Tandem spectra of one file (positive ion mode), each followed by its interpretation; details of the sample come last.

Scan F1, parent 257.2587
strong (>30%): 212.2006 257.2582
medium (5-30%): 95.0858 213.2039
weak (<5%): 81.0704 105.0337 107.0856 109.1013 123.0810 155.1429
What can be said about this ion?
Likely N-[3-(dimethylamino)propyl]decanamide, CCCCCCCCCC(=O)NCCCN(C)C (C15H32N2O, [M+H]+). Class: Fatty Acyls. RT = 226 s.
Structure candidates for C15H32N2O [M+H]+, most likely first: N-[3-(dimethylamino)propyl]decanamide, CCCCCCCCCC(=O)NCCCN(C)C 0.76; not listed 0.24
Fragment ions: 95.0858 C7H11+; 155.1429 C10H19O+; 212.2006 C13H26NO+; 257.2582 C15H33N2O+ precursor

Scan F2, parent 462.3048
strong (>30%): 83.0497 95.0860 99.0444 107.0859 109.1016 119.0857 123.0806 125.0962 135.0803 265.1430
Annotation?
Best ion formula, uncertain: C23H44NO8+. RT = 240 s.
Fragment ions: 83.0497 C5H7O+; 95.0860 C7H11+; 99.0444 C5H7O2+; 107.0859 C8H11+; 109.1016 C8H13+; 119.0857 C9H11+; 123.0806 C8H11O+; 125.0962 C8H13O+; 135.0803 C9H11O+

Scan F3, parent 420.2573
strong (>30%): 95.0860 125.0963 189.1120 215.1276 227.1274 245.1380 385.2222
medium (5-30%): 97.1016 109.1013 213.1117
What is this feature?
Best ion formula, uncertain: C20H38NO8+. RT = 240 s.
Fragment ions: 95.0860 C7H11+; 97.1016 C7H13+; 109.1013 C8H13+; 125.0963 C8H13O+; 189.1120 C9H17O4+; 213.1117 C11H17O4+; 215.1276 C11H19O4+; 227.1274 C12H19O4+; 245.1380 C12H21O5+; 385.2222 C20H33O7+

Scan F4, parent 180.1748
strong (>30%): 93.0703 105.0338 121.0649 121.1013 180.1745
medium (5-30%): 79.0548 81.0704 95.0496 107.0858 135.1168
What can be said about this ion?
The ion is C12H22N+. May be an in-source fragment. RT = 226 s

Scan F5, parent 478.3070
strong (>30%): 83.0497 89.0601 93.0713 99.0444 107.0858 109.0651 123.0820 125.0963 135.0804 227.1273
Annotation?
Low-mass fragments fit 125.0963 C8H13O+, 109.0651 C7H9O+, 107.0858 C8H11+, 99.0444 C5H7O2+, 89.0601 C4H9O2+, 83.0497 C5H7O+. RT = 237 s

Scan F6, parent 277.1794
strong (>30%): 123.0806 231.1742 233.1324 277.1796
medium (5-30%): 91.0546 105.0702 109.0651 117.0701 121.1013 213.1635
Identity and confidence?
Losses from the precursor: CH2O2 to 231.1742, CH2O2 + H2O to 213.1635. Low-mass fragments fit 123.0806 C8H11O+, 121.1013 C9H13+, 117.0701 C9H9+, 109.0651 C7H9O+, 105.0702 C8H9+, 91.0546 C7H7+. RT = 240 s

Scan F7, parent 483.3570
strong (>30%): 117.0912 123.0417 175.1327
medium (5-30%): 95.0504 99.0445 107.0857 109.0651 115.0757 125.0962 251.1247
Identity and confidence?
Low-mass fragments fit 125.0962 C8H13O+, 117.0912 C6H13O2+, 115.0757 C6H11O2+, 109.0651 C7H9O+, 107.0857 C8H11+, 99.0445 C5H7O2+. RT = 236 s

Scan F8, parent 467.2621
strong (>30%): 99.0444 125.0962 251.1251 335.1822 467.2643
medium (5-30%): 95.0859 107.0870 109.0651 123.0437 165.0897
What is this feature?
Low-mass fragments fit 125.0962 C8H13O+, 109.0651 C7H9O+, 99.0444 C5H7O2+, 95.0859 C7H11+. RT = 235 s

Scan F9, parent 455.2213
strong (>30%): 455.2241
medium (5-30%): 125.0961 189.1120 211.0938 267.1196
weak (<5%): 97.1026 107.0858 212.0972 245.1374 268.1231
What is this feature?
Low-mass fragments fit 125.0961 C8H13O+, 107.0858 C8H11+. RT = 237 s

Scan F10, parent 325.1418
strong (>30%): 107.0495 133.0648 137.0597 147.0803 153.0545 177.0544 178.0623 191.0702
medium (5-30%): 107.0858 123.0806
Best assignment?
Low-mass fragments fit 123.0806 C8H11O+, 107.0858 C8H11+, 107.0495 C7H7O+. Tentative formulas, best first: C20H21O4+, score 0.29; C13H26O7P+, score 0.13. RT = 223 s

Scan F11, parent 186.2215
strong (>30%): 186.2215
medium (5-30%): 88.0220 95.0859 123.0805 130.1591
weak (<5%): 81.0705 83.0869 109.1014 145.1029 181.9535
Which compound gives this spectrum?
Best ion formula, uncertain: C12H28N+. RT = 238 s

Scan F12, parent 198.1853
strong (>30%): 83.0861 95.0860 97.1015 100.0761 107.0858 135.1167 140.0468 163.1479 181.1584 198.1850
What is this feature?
The ion is C12H24NO+. RT = 226 s.
Fragment ions: 83.0861 C6H11+; 95.0860 C7H11+; 97.1015 C7H13+; 100.0761 C5H10NO+; 107.0858 C8H11+; 135.1167 C10H15+; 163.1479 C12H19+; 181.1584 C12H21O+; 198.1850 C12H24NO+ precursor

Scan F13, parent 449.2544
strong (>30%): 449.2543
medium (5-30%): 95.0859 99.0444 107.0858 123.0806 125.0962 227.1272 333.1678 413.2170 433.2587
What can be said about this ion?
Best ion formula, uncertain: C20H42NaO7S+. The call may need more than this one scan. RT = 231 s.
Structure candidates for C20H42O7S [M+Na]+, most likely first: 2-[2-(2-tetradecoxyethoxy)ethoxy]ethyl hydrogen sulfate, CCCCCCCCCCCCCCOCCOCCOCCOS(=O)(=O)O 0.44; not listed 0.56
Fragment ions: 95.0859 C7H11+; 99.0444 C5H7O2+; 107.0858 C8H11+; 123.0806 C8H11O+; 125.0962 C8H13O+; 227.1272 C12H19O4+; 449.2543 C20H42NaO7S+ precursor

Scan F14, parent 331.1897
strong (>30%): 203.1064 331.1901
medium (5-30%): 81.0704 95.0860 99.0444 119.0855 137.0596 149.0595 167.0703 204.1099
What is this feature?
Tentatively 15-Hydroxy-7-oxodehydroabietic acid, CC(C)(O)c1ccc2c(c1)C(=O)CC1C(C)(C(=O)O)CCCC21C or a related isomer (C20H26O4, [M+H]+). RT = 242 s.
Structure candidates for C20H26O4 [M+H]+, most likely first: 15-Hydroxy-7-oxodehydroabietic acid, CC(C)(O)c1ccc2c(c1)C(=O)CC1C(C)(C(=O)O)CCCC21C 0.20; not listed 0.80
Fragment ions: 81.0704 C6H9+; 95.0860 C7H11+; 99.0444 C5H7O2+; 119.0855 C9H11+; 137.0596 C8H9O2+; 149.0595 C9H9O2+; 167.0703 C9H11O3+; 203.1064 C13H15O2+; 331.1901 C20H27O4+ precursor

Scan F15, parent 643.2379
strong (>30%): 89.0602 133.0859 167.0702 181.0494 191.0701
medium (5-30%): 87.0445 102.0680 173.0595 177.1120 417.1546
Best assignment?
Ion C33H39O13+, likely [M+H]+ of C33H38O13; structure open. RT = 228 s.
Fragment ions: 87.0445 C4H7O2+; 89.0602 C4H9O2+; 167.0702 C9H11O3+; 173.0595 C11H9O2+; 177.1120 C8H17O4+; 181.0494 C9H9O4+; 191.0701 C11H11O3+; 417.1546 C22H25O8+

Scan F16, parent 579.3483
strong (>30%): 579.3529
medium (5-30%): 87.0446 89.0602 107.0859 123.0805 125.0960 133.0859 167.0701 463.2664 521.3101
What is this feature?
Best ion formula, uncertain: C30H52NaO9+. This ion alone may not settle the call. RT = 241 s.
Fragment ions: 87.0446 C4H7O2+; 89.0602 C4H9O2+; 107.0859 C8H11+; 123.0805 C8H11O+; 125.0960 C8H13O+; 167.0701 C9H11O3+; 463.2664 C24H40NaO7+; 579.3529 C30H52NaO9+ precursor

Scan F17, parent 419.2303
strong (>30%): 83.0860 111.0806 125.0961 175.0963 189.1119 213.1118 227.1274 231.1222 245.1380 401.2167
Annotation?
Low-mass fragments fit 125.0961 C8H13O+, 111.0806 C7H11O+, 83.0860 C6H11+. RT = 226 s

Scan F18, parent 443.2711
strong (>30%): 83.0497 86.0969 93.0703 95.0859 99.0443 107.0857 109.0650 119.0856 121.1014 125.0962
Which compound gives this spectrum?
Low-mass fragments fit 125.0962 C8H13O+, 121.1014 C9H13+, 119.0856 C9H11+, 109.0650 C7H9O+, 107.0857 C8H11+, 99.0443 C5H7O2+, 95.0859 C7H11+, 93.0703 C7H9+, 86.0969 C5H12N+, 83.0497 C5H7O+. RT = 236 s

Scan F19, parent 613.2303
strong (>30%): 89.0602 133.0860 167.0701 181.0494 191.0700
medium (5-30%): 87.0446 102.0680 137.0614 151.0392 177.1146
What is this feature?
Ion C32H37O12+, likely [M+H]+ of C32H36O12; structure open. Class: Furanoid lignans. A better scan would help confirm this. RT = 224 s.
Fragment ions: 87.0446 C4H7O2+; 89.0602 C4H9O2+; 151.0392 C8H7O3+; 167.0701 C9H11O3+; 181.0494 C9H9O4+; 191.0700 C11H11O3+

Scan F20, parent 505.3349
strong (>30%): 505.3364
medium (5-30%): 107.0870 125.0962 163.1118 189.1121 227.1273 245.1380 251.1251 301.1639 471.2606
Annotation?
Best ion formula, uncertain: C24H50NaO9+. This ion alone may not settle the call. RT = 238 s.
Fragment ions: 125.0962 C8H13O+; 163.1118 C11H15O+; 189.1121 C9H17O4+; 227.1273 C12H19O4+; 245.1380 C12H21O5+; 301.1639 C13H26NaO6+; 505.3364 C24H50NaO9+ precursor

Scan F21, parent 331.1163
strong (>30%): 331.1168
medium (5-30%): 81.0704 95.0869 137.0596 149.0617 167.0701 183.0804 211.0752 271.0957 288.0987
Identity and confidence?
Ion C18H19O6+, likely [M+H]+ of C18H18O6; structure open. RT = 239 s.
Fragment ions: 81.0704 C6H9+; 137.0596 C8H9O2+; 167.0701 C9H11O3+; 183.0804 C13H11O+; 211.0752 C14H11O2+; 271.0957 C16H15O4+; 288.0987 C16H16O5+•; 331.1168 C18H19O6+ precursor

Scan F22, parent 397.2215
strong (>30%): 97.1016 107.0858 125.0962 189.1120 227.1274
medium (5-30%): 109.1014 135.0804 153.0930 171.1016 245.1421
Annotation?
Tentative formulas, best first: C21H33O7+, score 0.68. Top candidate: [M+H]+ of C21H32O7. If C21H33O7+: fragments: 227.1274 C12H19O4+, 189.1120 C9H17O4+, 171.1016 C9H15O3+, 135.0804 C9H11O+, 125.0962 C8H13O+, 109.1014 C8H13+, 107.0858 C8H11+, 97.1016 C7H13+. RT = 242 s

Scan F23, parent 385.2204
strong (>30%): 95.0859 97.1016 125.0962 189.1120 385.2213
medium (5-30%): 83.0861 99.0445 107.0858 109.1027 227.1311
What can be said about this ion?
Best ion formula, uncertain: C20H33O7+. This ion alone may not settle the call. RT = 241 s.
Fragment ions: 83.0861 C6H11+; 95.0859 C7H11+; 97.1016 C7H13+; 99.0445 C5H7O2+; 107.0858 C8H11+; 125.0962 C8H13O+; 189.1120 C9H17O4+; 385.2213 C20H33O7+ precursor

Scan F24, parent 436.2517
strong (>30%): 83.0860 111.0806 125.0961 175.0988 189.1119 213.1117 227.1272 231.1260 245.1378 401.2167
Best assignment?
Best ion formula, uncertain: C20H38NO9+. RT = 231 s.
Fragment ions: 83.0860 C6H11+; 111.0806 C7H11O+; 125.0961 C8H13O+; 175.0988 C11H13NO+•; 189.1119 C9H17O4+; 213.1117 C11H17O4+; 227.1272 C12H19O4+; 231.1260 C14H17NO2+•; 245.1378 C12H21O5+; 401.2167 C20H33O8+

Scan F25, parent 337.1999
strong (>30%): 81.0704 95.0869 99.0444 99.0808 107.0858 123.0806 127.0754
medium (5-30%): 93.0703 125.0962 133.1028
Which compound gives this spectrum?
Low-mass fragments fit 127.0754 C7H11O2+, 125.0962 C8H13O+, 123.0806 C8H11O+, 107.0858 C8H11+, 99.0808 C6H11O+, 99.0444 C5H7O2+, 93.0703 C7H9+, 81.0704 C6H9+. RT = 233 s

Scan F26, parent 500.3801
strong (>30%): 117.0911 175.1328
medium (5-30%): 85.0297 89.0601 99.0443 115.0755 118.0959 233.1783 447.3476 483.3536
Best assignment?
Tentatively PPG (8), CC(O)COC(C)COC(C)COC(C)COC(C)COC(C)COC(C)COC(C)CO or a related isomer (C24H50O9, [M+NH4]+). RT = 233 s.
Structure candidates for C24H50O9 [M+NH4]+, most likely first: PPG (8), CC(O)COC(C)COC(C)COC(C)COC(C)COC(C)COC(C)COC(C)CO 0.22; CC(O)COC(C)COC(C)COC(C)COCC(C)OCC(C)OCC(C)OCC(C)O 0.04; OCCCOCCCOCCCOCCCOCCCOCCCOCCCOCCCO 0.03; not listed 0.71
Fragment ions: 89.0601 C4H9O2+; 99.0443 C5H7O2+; 115.0755 C6H11O2+; 117.0911 C6H13O2+; 175.1328 C9H19O3+; 233.1783 C15H23NO+•; 483.3536 C24H51O9+

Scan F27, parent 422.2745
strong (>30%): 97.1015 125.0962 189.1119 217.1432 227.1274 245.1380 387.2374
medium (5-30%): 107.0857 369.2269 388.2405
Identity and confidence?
Best ion formula, uncertain: C20H40NO8+. RT = 229 s.
Fragment ions: 97.1015 C7H13+; 107.0857 C8H11+; 125.0962 C8H13O+; 189.1119 C9H17O4+; 217.1432 C11H21O4+; 227.1274 C12H19O4+; 245.1380 C12H21O5+; 369.2269 C20H33O6+; 387.2374 C20H35O7+

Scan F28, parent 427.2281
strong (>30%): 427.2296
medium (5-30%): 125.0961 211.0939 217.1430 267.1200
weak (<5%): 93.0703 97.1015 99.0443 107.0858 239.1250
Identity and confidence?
Best ion formula, uncertain: C20H36NaO8+. RT = 229 s.
Fragment ions: 93.0703 C7H9+; 97.1015 C7H13+; 99.0443 C5H7O2+; 107.0858 C8H11+; 125.0961 C8H13O+; 211.0939 C9H16NaO4+; 217.1430 C11H21O4+; 239.1250 C11H20NaO4+; 267.1200 C12H20NaO5+; 427.2296 C20H36NaO8+ precursor

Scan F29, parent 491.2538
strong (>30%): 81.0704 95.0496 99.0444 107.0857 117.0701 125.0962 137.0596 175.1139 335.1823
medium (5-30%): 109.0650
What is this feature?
Low-mass fragments fit 125.0962 C8H13O+, 117.0701 C9H9+, 109.0650 C7H9O+, 107.0857 C8H11+, 99.0444 C5H7O2+, 95.0496 C6H7O+, 81.0704 C6H9+. RT = 235 s

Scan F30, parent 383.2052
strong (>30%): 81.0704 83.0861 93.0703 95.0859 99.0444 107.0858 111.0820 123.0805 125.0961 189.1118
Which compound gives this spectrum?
Low-mass fragments fit 125.0961 C8H13O+, 123.0805 C8H11O+, 107.0858 C8H11+, 99.0444 C5H7O2+, 95.0859 C7H11+, 93.0703 C7H9+, 83.0861 C6H11+, 81.0704 C6H9+. Tentative formulas, best first: C20H31O7+, score 0.25. RT = 224 s

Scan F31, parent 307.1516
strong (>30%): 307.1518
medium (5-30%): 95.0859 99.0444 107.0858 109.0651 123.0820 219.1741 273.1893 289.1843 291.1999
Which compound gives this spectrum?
Ion C15H24NaO5+, likely [M+Na]+ of C15H24O5; structure open. RT = 227 s.
Fragment ions: 95.0859 C7H11+; 99.0444 C5H7O2+; 107.0858 C8H11+; 109.0651 C7H9O+; 307.1518 C15H24NaO5+ precursor

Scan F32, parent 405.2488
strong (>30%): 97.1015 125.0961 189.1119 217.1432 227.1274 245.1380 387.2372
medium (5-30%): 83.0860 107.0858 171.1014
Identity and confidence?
Best ion formula, uncertain: C20H37O8+. RT = 229 s.
Fragment ions: 83.0860 C6H11+; 97.1015 C7H13+; 107.0858 C8H11+; 125.0961 C8H13O+; 171.1014 C9H15O3+; 189.1119 C9H17O4+; 217.1432 C11H21O4+; 227.1274 C12H19O4+; 245.1380 C12H21O5+; 387.2372 C20H35O7+

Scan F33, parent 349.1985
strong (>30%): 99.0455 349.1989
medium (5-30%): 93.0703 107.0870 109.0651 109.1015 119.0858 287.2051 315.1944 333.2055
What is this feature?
Best ion formula, uncertain: C18H30NaO5+. The call may need more than this one scan. RT = 241 s

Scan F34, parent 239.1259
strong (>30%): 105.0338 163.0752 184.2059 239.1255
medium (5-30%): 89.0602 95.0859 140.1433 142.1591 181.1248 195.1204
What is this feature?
The ion is C11H20NaO4+. This ion alone may not settle the call. RT = 242 s

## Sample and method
Listed for the study as a whole: Homo sapiens, environmental samples
MS platform: Orbitrap (Q-Exactive)
Preparation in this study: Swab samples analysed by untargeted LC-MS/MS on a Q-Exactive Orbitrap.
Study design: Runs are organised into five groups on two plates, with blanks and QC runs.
This injection: material: swab
